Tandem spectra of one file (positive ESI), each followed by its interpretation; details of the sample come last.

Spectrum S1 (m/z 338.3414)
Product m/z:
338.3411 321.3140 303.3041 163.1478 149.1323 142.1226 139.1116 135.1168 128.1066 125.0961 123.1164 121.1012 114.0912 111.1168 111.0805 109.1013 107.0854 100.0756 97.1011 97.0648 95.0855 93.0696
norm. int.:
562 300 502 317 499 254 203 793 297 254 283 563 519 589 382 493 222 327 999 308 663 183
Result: Likely formula C22H43NO ([M+H]+, ion C22H44NO+). Likely class: Fatty Acyls. Retention 4649 s.
Annotated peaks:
  93.0696 C7H9+
  95.0855 C7H11+
  97.0648 C6H9O+
  97.1011 C7H13+
  100.0756 C5H10NO+
  107.0854 C8H11+
  109.1013 C8H13+
  111.0805 C7H11O+
  111.1168 C8H15+
  114.0912 C6H12NO+
  121.1012 C9H13+
  123.1164 C9H15+
  125.0961 C8H13O+
  128.1066 C7H14NO+
  135.1168 C10H15+
  139.1116 C9H15O+ (C13H29N lost)
  142.1226 C8H16NO+ (C14H28 lost)
  149.1323 C11H17+ (C11H27NO lost)
  163.1478 C12H19+ (C10H25NO lost)
  303.3041 C22H39+ (H2O + NH3 lost)
  321.3140 C22H41O+ (NH3 lost)
  338.3411 C22H44NO+ precursor

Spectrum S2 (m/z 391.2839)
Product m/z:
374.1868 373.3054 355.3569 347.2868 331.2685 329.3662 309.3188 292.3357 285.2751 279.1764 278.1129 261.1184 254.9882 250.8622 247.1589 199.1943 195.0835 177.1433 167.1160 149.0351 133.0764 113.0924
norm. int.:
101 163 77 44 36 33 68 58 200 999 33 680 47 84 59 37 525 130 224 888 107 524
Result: The ion is C24H39O4+. A better scan would help confirm this. Some main peaks are unassigned, so the spectrum may be mixed. Retention 4653 s.

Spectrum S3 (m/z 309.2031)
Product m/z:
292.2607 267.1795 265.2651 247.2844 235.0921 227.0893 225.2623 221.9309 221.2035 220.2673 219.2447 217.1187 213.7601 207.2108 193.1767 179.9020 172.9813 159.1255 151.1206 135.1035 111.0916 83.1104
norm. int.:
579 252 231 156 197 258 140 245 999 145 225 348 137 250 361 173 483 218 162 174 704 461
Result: The ion is C16H30NaO4+. A better scan would help confirm this. Some main peaks are unassigned, so the spectrum may be mixed. Retention 4694 s.

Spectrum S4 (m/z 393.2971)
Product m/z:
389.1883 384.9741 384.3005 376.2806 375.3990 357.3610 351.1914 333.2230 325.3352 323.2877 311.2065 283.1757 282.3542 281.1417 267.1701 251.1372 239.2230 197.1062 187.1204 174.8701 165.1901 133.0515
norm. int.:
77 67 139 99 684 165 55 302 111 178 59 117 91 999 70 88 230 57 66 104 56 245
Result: Tentative composition C22H42NaO4+. A better scan would help confirm this. Some main peaks are unassigned, so the spectrum may be mixed. Retention 4729 s.

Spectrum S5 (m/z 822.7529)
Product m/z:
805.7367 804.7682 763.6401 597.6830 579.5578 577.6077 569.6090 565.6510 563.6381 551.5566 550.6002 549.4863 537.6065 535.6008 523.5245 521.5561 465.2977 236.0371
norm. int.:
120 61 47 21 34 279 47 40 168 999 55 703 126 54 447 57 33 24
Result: Tentative composition C51H100NO6+. Retention 4738 s.

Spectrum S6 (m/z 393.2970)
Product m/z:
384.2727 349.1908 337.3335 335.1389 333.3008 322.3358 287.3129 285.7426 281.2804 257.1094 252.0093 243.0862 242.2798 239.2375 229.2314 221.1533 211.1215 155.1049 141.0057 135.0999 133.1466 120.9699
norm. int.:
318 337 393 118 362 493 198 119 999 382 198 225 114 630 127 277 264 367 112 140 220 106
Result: Tentative composition C22H42NaO4+. A better scan would help confirm this. Retention 4788 s.

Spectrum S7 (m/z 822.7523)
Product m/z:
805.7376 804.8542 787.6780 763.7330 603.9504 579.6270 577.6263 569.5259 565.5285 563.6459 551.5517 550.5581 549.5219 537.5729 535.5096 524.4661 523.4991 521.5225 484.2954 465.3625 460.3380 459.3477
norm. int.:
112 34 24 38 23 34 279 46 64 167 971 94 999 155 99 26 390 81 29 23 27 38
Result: Tentative composition C51H100NO6+. Retention 4813 s.

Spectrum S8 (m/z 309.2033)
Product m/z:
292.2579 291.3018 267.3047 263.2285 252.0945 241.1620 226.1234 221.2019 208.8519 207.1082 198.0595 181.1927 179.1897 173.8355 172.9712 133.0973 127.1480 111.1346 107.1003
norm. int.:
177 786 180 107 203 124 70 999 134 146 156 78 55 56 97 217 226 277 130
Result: Tentative composition C16H30NaO4+. A better scan would help confirm this. Some main peaks are unassigned, so the spectrum may be mixed. Retention 4865 s.

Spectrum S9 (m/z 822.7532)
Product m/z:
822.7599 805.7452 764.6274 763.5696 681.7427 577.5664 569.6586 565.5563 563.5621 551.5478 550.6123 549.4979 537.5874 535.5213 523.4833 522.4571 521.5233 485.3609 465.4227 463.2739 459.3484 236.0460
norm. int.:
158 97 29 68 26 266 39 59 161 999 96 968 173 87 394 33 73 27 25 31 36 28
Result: Tentative composition C51H100NO6+. Retention 4877 s.

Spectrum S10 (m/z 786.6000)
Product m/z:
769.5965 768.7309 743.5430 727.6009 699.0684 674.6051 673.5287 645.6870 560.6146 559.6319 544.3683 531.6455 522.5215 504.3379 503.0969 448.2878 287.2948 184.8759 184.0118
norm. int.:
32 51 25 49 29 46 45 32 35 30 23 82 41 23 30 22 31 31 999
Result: Tentative composition C44H85NO8P+. Retention 4895 s.

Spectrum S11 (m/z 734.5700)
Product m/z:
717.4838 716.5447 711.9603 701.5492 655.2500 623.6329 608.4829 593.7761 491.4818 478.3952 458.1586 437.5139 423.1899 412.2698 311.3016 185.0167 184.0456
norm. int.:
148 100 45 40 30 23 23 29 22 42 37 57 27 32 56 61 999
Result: Tentative composition C40H81NO8P+. Retention 4932 s.

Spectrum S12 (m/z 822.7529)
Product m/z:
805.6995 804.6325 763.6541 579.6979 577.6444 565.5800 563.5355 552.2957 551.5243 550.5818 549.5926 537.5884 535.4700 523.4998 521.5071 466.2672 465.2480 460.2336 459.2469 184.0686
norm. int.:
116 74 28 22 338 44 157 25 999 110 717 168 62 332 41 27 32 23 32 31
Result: Tentative composition C51H100NO6+. Retention 4939 s.

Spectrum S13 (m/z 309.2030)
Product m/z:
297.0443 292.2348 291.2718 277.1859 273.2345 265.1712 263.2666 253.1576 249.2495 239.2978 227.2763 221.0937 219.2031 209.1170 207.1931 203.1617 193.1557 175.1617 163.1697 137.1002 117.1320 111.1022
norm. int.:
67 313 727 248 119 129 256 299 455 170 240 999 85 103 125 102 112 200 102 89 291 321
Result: Tentative composition C16H30NaO4+. A better scan would help confirm this. Some main peaks are unassigned, so the spectrum may be mixed. Retention 4970 s.

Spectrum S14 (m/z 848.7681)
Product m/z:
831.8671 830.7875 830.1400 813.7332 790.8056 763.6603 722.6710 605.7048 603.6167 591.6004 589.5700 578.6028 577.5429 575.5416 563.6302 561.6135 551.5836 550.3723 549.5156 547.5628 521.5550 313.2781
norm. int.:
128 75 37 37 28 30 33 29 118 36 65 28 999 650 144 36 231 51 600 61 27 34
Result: Tentative composition C53H102NO6+. Likely class: Glycerolipids. Retention 5006 s.
Annotated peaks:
  575.5416 C38H71O3+

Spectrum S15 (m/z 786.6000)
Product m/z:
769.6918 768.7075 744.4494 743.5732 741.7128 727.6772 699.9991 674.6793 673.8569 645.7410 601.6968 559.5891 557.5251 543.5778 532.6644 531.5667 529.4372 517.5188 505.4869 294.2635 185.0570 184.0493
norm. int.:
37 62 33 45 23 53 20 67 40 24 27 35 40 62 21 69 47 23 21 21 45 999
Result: Tentative composition C44H85NO8P+. Likely class: Glycerophospholipids. Retention 5021 s.
Annotated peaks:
  185.0570 C5H14O5P+
  529.4372 C31H62O4P+

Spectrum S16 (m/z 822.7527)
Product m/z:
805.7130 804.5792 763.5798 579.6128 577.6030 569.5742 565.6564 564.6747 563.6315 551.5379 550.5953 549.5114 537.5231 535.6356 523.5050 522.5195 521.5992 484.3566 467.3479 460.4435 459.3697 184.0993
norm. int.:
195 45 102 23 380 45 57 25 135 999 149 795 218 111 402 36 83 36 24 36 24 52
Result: Tentative composition C51H100NO6+. Retention 5101 s.
Annotated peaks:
  537.5231 C35H69O3+
  551.5379 C36H71O3+

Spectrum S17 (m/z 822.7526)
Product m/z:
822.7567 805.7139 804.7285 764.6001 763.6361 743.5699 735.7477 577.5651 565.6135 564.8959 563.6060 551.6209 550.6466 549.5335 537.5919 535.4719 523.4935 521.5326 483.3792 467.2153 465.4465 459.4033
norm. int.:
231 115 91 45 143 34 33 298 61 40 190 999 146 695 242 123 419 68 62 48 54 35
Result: Tentative composition C51H100NO6+. Retention 5166 s.

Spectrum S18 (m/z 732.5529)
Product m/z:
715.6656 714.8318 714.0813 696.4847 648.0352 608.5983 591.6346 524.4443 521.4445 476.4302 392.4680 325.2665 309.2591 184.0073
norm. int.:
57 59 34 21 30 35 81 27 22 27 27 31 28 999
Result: Tentative composition C40H79NO8P+. Retention 5176 s.

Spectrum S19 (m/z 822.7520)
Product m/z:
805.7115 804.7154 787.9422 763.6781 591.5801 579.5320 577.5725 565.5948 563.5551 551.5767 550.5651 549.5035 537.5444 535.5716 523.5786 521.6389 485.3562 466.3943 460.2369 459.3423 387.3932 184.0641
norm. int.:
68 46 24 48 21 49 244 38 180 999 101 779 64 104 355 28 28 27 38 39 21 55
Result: Tentative composition C51H100NO6+. Retention 5250 s.

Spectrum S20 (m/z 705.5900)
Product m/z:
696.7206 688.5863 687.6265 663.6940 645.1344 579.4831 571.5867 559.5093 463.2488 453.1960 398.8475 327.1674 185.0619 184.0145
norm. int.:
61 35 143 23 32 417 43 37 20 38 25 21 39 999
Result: Tentative composition C39H82N2O6P+. Retention 5260 s.

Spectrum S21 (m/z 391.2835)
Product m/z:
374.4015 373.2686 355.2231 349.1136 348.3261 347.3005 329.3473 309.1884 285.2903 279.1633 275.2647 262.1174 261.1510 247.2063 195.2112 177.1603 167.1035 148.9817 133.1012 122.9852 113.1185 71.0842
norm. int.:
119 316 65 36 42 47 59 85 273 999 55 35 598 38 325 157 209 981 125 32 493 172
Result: Likely formula C24H38O4 ([M+H]+, ion C24H39O4+). Some main peaks are unassigned, so the spectrum may be mixed. Retention 5306 s.

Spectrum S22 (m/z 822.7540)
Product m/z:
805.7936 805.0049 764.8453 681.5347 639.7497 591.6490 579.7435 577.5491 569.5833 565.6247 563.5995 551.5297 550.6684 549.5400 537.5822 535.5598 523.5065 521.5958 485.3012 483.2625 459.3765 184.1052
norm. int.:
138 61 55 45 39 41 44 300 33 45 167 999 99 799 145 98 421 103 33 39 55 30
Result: Tentative composition C51H100NO6+. Retention 5324 s.
Annotated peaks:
  523.5065 C34H67O3+

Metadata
Organism or sample type: Homo sapiens
Acquired on: LTQ Orbitrap Velos
Preparation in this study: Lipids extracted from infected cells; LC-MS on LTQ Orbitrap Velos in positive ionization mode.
This injection: treatment: icSARS-CoV delta ORF6 mutant infection; dose: MOI 5; method: lipidomics, positive ionization, LTQ Orbitrap Velos; material: cells; time: 48 h post-infection; strain: 2B4
Title: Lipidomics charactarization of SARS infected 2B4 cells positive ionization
Keywords: proteomics
Repository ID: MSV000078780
